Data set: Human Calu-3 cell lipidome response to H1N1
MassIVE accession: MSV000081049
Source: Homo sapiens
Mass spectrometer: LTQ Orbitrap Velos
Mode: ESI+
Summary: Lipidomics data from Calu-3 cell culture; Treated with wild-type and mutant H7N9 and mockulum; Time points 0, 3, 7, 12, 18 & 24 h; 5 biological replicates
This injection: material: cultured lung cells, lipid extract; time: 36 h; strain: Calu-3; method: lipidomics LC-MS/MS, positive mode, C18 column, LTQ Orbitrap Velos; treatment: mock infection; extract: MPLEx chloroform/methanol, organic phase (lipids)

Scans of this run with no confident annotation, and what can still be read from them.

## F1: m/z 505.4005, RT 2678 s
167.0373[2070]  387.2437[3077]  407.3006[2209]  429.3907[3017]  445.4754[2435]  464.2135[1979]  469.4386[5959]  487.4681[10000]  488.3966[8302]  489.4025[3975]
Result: Tentative composition C30H53N2O4+.

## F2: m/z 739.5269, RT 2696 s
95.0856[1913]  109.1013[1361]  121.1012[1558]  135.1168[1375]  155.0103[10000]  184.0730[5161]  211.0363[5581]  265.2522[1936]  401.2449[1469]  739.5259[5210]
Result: Tentative formulas, best first: C42H76O8P+, score 0.66. The first would be C42H75O8P as [M+H]+. If C42H76O8P+: peaks explained: 401.2449 C21H38O5P+, 265.2522 C18H33O+, 211.0363 C6H12O6P+, 155.0103 C3H8O5P+, 135.1168 C10H15+, 121.1012 C9H13+, 109.1013 C8H13+, 95.0856 C7H11+.

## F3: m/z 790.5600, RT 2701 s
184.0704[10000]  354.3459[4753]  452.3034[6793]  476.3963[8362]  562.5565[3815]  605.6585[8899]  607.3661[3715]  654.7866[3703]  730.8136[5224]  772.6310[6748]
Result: Tentative composition C42H81NO10P+.
